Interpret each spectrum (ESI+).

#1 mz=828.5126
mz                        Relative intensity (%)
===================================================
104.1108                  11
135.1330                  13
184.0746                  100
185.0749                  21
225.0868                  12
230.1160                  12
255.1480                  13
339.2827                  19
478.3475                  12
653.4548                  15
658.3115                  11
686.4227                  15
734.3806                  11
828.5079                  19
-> Not annotated. RT 8.2 min.

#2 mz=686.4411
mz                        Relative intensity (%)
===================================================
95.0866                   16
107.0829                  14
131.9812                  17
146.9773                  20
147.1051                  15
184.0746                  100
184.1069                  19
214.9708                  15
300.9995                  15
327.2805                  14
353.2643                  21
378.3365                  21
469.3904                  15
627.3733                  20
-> Not annotated. RT 8.4 min.

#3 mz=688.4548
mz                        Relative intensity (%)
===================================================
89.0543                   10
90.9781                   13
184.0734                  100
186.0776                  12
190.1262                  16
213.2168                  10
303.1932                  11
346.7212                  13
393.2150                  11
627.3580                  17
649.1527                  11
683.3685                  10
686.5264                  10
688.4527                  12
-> Likely the lipid PS 30:1 (C36H68NO10P, [M+H-H2O]+). RT 8.4 min.

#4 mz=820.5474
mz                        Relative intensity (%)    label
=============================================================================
74.0708                   12
87.0455                   9
95.0847                   10                        C7H11+
125.0012                  15
165.1244                  10
184.0735                  100
184.1078                  12
185.0760                  10
260.9213                  10
261.0754                  10                        C14H13O5+
329.8460                  10
427.1672                  10
663.4783                  10                        C39H68O6P+
820.5575                  15                        precursor
-> A weak lead: PC 38:7;O, C46H78NO9P, [M+H]+. RT 8.7 min.

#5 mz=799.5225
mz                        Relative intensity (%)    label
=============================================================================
46.0279                   11                        CH4NO+
124.9989                  18
144.1449                  13
159.1159                  11                        C12H15+
184.0744                  100
185.0795                  12
195.0031                  14
241.1953                  11                        C18H25+
243.1318                  11
323.1650                  11                        C21H23O3+
334.1088                  13                        C20H16NO4+
341.3528                  12                        C21H45N2O+
350.2076                  12                        C16H33NO5P+
371.1252                  11
-> Ion formula probably C42H76N2O10P+. Class: Glycerophospholipids. RT 8.8 min.

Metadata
Species: Mus musculus
Acquired on: maXis
Preparation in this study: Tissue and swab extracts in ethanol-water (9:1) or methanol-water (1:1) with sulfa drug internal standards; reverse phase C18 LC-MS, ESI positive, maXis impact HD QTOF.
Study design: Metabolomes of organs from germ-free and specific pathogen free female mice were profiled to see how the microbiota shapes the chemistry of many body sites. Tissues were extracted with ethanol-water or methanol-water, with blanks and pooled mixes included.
This injection: extract: ethanol-water (9:1); sex: female; method: extraction ethanol-water (9:1); C18 positive ESI; health: healthy; genotype: germ free
Data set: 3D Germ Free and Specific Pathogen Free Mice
